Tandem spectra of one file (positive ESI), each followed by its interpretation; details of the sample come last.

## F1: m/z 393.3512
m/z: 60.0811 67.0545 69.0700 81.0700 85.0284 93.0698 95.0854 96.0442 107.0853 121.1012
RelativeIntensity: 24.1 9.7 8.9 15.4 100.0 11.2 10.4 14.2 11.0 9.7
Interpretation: Tentative composition C29H45+. A better scan would help confirm this. Some main peaks are unassigned, so the spectrum may be mixed. Retention 5.7 min.

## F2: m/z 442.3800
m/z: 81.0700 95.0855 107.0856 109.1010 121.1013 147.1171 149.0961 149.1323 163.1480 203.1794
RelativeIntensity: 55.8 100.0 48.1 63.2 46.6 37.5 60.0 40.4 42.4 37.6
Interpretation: Tentative formulas, best first: C28H48N3O+ (score 0.58, explains 100%). Top candidate: [M+H]+ of C28H47N3O. If C28H48N3O+: main product ions: 203.1794 C15H23+, 163.1480 C12H19+, 149.1323 C11H17+, 149.0961 C10H13O+, 147.1171 C11H15+, 121.1013 C9H13+, 109.1010 C8H13+, 107.0856 C8H11+, 95.0855 C7H11+, 81.0700 C6H9+. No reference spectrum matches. Retention 5.1 min.

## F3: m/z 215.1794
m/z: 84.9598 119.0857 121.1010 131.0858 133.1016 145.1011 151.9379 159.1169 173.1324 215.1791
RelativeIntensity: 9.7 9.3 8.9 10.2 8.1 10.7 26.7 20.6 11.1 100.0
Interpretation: The ion is C16H23+. Retention 5.1 min.
Fragment ions: 215.1791 = C16H23+ (precursor) | 173.1324 = C13H17+ (C3H6 lost) | 159.1169 = C12H15+ (C4H8 lost) | 145.1011 = C11H13+ (C5H10 lost) | 133.1016 = C10H13+ (C6H10 lost) | 131.0858 = C10H11+ (C6H12 lost) | 121.1010 = C9H13+ (C7H10 lost) | 119.0857 = C9H11+ (C7H12 lost)

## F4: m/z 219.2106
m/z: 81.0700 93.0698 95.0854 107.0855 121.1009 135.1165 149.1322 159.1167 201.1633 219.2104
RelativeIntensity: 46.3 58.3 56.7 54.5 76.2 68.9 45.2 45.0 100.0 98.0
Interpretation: The ion is C16H27+. Retention 6.4 min.
Fragment ions: 219.2104 = C16H27+ (precursor) | 149.1322 = C11H17+ (C5H10 lost) | 135.1165 = C10H15+ (C6H12 lost) | 121.1009 = C9H13+ (C7H14 lost) | 107.0855 = C8H11+ (C8H16 lost) | 95.0854 = C7H11+ (C9H16 lost) | 93.0698 = C7H9+ (C9H18 lost) | 81.0700 = C6H9+ (C10H18 lost)

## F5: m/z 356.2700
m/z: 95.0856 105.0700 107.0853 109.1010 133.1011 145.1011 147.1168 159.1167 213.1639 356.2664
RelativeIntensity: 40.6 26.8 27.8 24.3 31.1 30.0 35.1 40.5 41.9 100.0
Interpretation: Fragments with one fitting formula: 159.1167 C12H15+, 147.1168 C11H15+, 145.1011 C11H13+, 133.1011 C10H13+, 109.1010 C8H13+, 107.0853 C8H11+, 105.0700 C8H9+, 95.0856 C7H11+. Tentative formulas, best first: C22H34N3O+ (score 0.15, explains 96%). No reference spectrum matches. Retention 4.9 min.

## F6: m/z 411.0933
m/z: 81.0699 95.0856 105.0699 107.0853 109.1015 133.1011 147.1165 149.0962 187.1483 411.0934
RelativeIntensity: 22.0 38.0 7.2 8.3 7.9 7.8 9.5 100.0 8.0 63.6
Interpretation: Fragments with one fitting formula: 149.0962 C10H13O+, 147.1165 C11H15+, 133.1011 C10H13+, 109.1015 C8H13+, 107.0853 C8H11+, 105.0699 C8H9+, 95.0856 C7H11+, 81.0699 C6H9+. Tentative formulas, best first: C18H19O11+ (score 0.31, explains 85%). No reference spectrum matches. Retention 6.8 min.

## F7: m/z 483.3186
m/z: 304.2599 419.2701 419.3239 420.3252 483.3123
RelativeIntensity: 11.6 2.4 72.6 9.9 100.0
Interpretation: Tentative formulas, best first: C22H48N2O7P+ (score 0.41, explains 75%). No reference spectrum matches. Retention 6.3 min.

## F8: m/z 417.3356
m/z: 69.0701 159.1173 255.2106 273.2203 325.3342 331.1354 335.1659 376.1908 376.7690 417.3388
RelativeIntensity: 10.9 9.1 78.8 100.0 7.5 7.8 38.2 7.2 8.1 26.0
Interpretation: Tentatively Tigogenin, CC1CCC2(OC1)OC1CC3C4CCC5CC(O)CCC5(C)C4CCC3(C)C1C2C (C27H44O3, [M+H]+). A better scan would help confirm this. Retention 7.9 min.
Fragment ions: 417.3388 = C27H45O3+ (precursor) | 273.2203 = C19H29O+ (C8H16O2 lost) | 255.2106 = C19H27+ (C8H18O3 lost) | 159.1173 = C12H15+ | 69.0701 = C5H9+
Ranked candidates for C27H44O3 [M+H]+: Tigogenin, CC1CCC2(OC1)OC1CC3C4CCC5CC(O)CCC5(C)C4CCC3(C)C1C2C (54%) | CC1CCC2(OC1)OC1CC3C4CCC5CCC(O)CC5(C)C4CCC3(C)C1C2C (9%) | not listed (37%)

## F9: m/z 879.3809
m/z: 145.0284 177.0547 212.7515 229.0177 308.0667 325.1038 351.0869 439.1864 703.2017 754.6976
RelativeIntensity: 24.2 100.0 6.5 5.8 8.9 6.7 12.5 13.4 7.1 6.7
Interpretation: Ion C48H55N4O12+, likely [M+H]+ of C48H54N4O12; structure open. A better scan would help confirm this. Retention 4.5 min.
Fragment ions: 439.1864 = C24H27N2O6+ | 325.1038 = C14H17N2O7+ | 308.0667 = C16H10N3O4+ | 177.0547 = C10H9O3+ | 145.0284 = C9H5O2+
Ranked candidates for C48H54N4O12 [M+H]+: COc1cc(C=CC(=O)NCCCCNC(=O)C=Cc2cc(OC)c3c(c2)C(C(=O)NCCCCNC(=O)C=Cc2ccc(O)c(OC)c2)C(c2ccc(O)c(OC)c2)O3)ccc1O (in silico) (11%) | not listed (89%)

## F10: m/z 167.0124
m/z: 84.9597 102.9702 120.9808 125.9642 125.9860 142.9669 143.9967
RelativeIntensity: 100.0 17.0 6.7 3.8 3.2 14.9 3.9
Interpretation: Likely inorganic or metal-containing ion. Retention 5.5 min.

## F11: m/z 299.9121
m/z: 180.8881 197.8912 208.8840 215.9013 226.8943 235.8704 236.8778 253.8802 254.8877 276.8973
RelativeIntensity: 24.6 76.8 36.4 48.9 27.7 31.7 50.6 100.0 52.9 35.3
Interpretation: Likely inorganic or metal-containing ion. Retention 12.1 min.

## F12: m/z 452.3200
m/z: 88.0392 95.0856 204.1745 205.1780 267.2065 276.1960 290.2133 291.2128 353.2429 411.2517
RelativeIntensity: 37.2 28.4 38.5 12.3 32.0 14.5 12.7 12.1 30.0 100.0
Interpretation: Tentative composition C25H43N2O5+. What was isolated is the M+1 isotope of that ion. Retention 5.5 min.

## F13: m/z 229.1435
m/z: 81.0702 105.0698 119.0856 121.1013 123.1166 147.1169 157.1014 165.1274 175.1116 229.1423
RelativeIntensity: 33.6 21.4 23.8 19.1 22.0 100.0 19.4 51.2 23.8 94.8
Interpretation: Probably FA 12:2;O2, C12H20O4, as [M+H]+. Retention 4.1 min.
Fragment ions: 229.1423 = C12H21O4+ (precursor) | 175.1116 = C12H15O+ (3 H2O lost) | 165.1274 = C11H17O+ (CH2O2 + H2O lost) | 157.1014 = C12H13+ (H8O4 lost) | 147.1169 = C11H15+ (CH6O4 lost) | 123.1166 = C9H15+ (C3H6O4 lost) | 121.1013 = C9H13+ (C3H8O4 lost) | 119.0856 = C9H11+ (C3H10O4 lost) | 105.0698 = C8H9+ (C4H12O4 lost) | 81.0702 = C6H9+ (C6H12O4 lost)

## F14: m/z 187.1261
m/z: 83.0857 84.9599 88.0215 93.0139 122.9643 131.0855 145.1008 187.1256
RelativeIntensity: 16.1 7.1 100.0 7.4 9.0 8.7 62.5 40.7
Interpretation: Tentatively 3-cyclohexyl-1,1-dimethylthiourea, CN(C)C(=S)NC1CCCCC1 (C9H18N2S, [M+H]+). A better scan would help confirm this. Retention 7.4 min.
Fragment ions: 187.1256 = C9H19N2S+ (precursor) | 88.0215 = C3H6NS+ (C6H13N lost) | 83.0857 = C6H11+ (C3H8N2S lost)
Ranked candidates for C9H18N2S [M+H]+: 3-cyclohexyl-1,1-dimethylthiourea, CN(C)C(=S)NC1CCCCC1 (50%) | not listed (50%)

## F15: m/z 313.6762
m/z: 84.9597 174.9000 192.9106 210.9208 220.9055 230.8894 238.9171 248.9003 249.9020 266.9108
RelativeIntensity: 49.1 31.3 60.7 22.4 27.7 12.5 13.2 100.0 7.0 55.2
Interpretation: Likely inorganic or metal-containing ion. Retention 11.9 min.

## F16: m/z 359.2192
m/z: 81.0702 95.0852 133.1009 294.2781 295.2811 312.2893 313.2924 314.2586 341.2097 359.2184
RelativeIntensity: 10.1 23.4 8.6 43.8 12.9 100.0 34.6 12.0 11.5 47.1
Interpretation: Tentative composition C22H31O4+. A better scan would help confirm this. Some main peaks are unassigned, so the spectrum may be mixed. Retention 5.1 min.

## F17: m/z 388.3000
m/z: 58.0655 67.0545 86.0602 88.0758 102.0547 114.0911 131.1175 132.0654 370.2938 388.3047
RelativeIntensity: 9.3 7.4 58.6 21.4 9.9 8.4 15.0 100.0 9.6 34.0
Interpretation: Fragments with one fitting formula: 132.0654 C5H10NO3+, 114.0911 C6H12NO+, 102.0547 C4H8NO2+, 88.0758 C4H10NO+, 86.0602 C4H8NO+, 67.0545 C5H7+, 58.0655 C3H8N+. Formula: undetermined. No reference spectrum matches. Retention 5.6 min.

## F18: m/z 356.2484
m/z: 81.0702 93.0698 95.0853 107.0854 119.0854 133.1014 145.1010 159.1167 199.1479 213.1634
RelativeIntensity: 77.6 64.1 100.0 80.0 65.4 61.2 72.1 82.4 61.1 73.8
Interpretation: Fragments with one fitting formula: 145.1010 C11H13+, 133.1014 C10H13+, 119.0854 C9H11+, 107.0854 C8H11+, 95.0853 C7H11+, 93.0698 C7H9+, 81.0702 C6H9+. Formula: undetermined. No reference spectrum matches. Retention 4.6 min.

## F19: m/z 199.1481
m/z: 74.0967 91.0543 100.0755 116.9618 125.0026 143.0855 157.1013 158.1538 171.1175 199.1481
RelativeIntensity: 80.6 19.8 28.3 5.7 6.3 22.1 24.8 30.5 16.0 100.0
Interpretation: Tentative composition C15H19+. Retention 4.7 min.

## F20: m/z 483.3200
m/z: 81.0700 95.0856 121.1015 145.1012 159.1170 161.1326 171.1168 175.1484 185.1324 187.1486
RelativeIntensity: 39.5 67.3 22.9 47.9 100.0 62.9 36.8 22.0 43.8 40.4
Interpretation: Tentative composition C29H43N2O4+. A better scan would help confirm this. Retention 5.4 min.
Fragment ions: 187.1486 = C14H19+ | 185.1324 = C14H17+ | 175.1484 = C13H19+ | 171.1168 = C13H15+ | 161.1326 = C12H17+ | 159.1170 = C12H15+ | 145.1012 = C11H13+ | 121.1015 = C9H13+ | 95.0856 = C7H11+ | 81.0700 = C6H9+

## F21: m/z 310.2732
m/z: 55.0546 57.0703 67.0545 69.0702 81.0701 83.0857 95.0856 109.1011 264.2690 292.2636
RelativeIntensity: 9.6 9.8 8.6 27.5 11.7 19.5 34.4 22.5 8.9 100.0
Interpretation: The ion is C19H36NO2+. A better scan would help confirm this. Retention 7.0 min.
Fragment ions: 292.2636 = C19H34NO+ (H2O lost) | 264.2690 = C18H34N+ (CH2O2 lost) | 109.1011 = C8H13+ | 95.0856 = C7H11+ | 83.0857 = C6H11+ | 81.0701 = C6H9+ | 69.0702 = C5H9+ | 67.0545 = C5H7+ | 57.0703 = C4H9+ | 55.0546 = C4H7+

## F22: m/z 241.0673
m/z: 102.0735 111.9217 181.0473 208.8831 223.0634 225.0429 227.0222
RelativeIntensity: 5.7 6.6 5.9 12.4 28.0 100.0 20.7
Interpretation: Likely siloxane background ion. Retention 8.8 min.

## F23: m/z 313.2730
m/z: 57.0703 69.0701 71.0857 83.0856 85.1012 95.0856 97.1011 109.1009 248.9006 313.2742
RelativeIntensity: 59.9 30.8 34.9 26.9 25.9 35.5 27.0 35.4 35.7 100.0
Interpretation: A weak lead: MG 16:0, C19H38O4, [M+H-H2O]+. Retention 6.0 min.
Fragment ions: 313.2742 = C19H37O3+ (precursor) | 109.1009 = C8H13+ | 97.1011 = C7H13+ | 95.0856 = C7H11+ | 85.1012 = C6H13+ | 83.0856 = C6H11+ | 71.0857 = C5H11+ | 69.0701 = C5H9+ | 57.0703 = C4H9+

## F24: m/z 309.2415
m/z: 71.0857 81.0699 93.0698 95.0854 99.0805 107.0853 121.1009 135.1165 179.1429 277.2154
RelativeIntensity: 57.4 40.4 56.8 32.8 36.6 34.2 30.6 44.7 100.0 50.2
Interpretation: A weak lead: FA 18:3;O methyl ester, C19H32O3, [M+H]+. Retention 7.5 min.
Fragment ions: 277.2154 = C18H29O2+ (CH4O lost) | 179.1429 = C12H19O+ (C7H14O2 lost) | 135.1165 = C10H15+ (C9H18O3 lost) | 121.1009 = C9H13+ (C10H20O3 lost) | 107.0853 = C8H11+ | 99.0805 = C6H11O+ | 95.0854 = C7H11+ | 93.0698 = C7H9+ | 81.0699 = C6H9+ | 71.0857 = C5H11+

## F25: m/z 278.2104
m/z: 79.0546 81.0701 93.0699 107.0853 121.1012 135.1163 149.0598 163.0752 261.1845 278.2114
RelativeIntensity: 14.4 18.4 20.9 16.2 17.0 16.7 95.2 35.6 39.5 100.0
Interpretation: Ion C17H28NO2+, likely [M+H]+ of C17H27NO2; structure open. Retention 4.1 min.
Fragment ions: 278.2114 = C17H28NO2+ (precursor) | 261.1845 = C17H25O2+ (NH3 lost) | 163.0752 = C10H11O2+ (C7H17N lost) | 149.0598 = C9H9O2+ (C8H19N lost) | 135.1163 = C10H15+ (C7H13NO2 lost) | 121.1012 = C9H13+ (C8H15NO2 lost) | 107.0853 = C8H11+ (C9H17NO2 lost) | 93.0699 = C7H9+ (C10H19NO2 lost) | 81.0701 = C6H9+ (C11H19NO2 lost) | 79.0546 = C6H7+ (C11H21NO2 lost)
Ranked candidates for C17H27NO2 [M+H]+: CCCCCCCCC1NCCc2cc(O)c(O)cc21 (in silico) (19%) | not listed (81%)

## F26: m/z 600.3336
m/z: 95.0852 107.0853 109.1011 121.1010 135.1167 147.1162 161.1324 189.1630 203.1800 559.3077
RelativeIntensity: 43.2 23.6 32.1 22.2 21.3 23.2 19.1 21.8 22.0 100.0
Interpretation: Fragments with one fitting formula: 161.1324 C12H17+, 147.1162 C11H15+, 135.1167 C10H15+, 121.1010 C9H13+, 109.1011 C8H13+, 107.0853 C8H11+, 95.0852 C7H11+. Formula: undetermined. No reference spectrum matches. Retention 7.1 min.

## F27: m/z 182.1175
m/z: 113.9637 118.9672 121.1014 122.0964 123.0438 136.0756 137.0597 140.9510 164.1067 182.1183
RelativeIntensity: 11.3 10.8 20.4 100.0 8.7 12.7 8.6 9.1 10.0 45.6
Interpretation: Ion C10H16NO2+, likely [M+H]+ of C10H15NO2; structure open. Retention 4.1 min.
Fragment ions: 182.1183 = C10H16NO2+ (precursor) | 164.1067 = C10H14NO+ (H2O lost) | 137.0597 = C8H9O2+ (C2H7N lost) | 136.0756 = C8H10NO+ (C2H6O lost) | 123.0438 = C7H7O2+ (C3H9N lost) | 122.0964 = C8H12N+ (C2H4O2 lost) | 121.1014 = C9H13+ (CH3NO2 lost)

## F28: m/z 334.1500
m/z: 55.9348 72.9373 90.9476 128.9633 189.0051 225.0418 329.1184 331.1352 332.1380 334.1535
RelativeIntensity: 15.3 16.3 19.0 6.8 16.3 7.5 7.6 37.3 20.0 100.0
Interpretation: Formula: undetermined. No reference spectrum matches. Retention 7.5 min.

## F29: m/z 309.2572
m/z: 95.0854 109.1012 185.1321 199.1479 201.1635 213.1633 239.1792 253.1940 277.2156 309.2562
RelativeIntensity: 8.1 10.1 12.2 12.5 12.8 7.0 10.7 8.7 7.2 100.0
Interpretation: Tentative composition C23H33+. Retention 8.1 min.
Fragment ions: 309.2562 = C23H33+ (precursor) | 253.1940 = C19H25+ (C4H8 lost) | 239.1792 = C18H23+ (C5H10 lost) | 213.1633 = C16H21+ (C7H12 lost) | 201.1635 = C15H21+ (C8H12 lost) | 199.1479 = C15H19+ (C8H14 lost) | 185.1321 = C14H17+ (C9H16 lost) | 109.1012 = C8H13+ | 95.0854 = C7H11+

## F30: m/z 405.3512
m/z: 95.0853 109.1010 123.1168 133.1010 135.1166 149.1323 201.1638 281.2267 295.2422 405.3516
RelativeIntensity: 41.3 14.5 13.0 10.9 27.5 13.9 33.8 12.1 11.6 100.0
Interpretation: Tentative composition C30H45+. Retention 7.6 min.
Fragment ions: 405.3516 = C30H45+ (precursor) | 295.2422 = C22H31+ (C8H14 lost) | 281.2267 = C21H29+ (C9H16 lost) | 201.1638 = C15H21+ | 149.1323 = C11H17+ | 135.1166 = C10H15+ | 133.1010 = C10H13+ | 123.1168 = C9H15+ | 109.1010 = C8H13+ | 95.0853 = C7H11+

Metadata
Species: Mus musculus
Acquired on: Q Exactive
Run details: latitude and longitude as deposited: 42.06 N, 87.67 W; time: surgery; treatment: MV; method: C18 reverse phase, positive mode, Q Exactive; sleep: ad libitum; strain: C57BL/6N; material: stool; extract: methanol-water (1:1)
Dataset: ONR Primary - Stool
Repository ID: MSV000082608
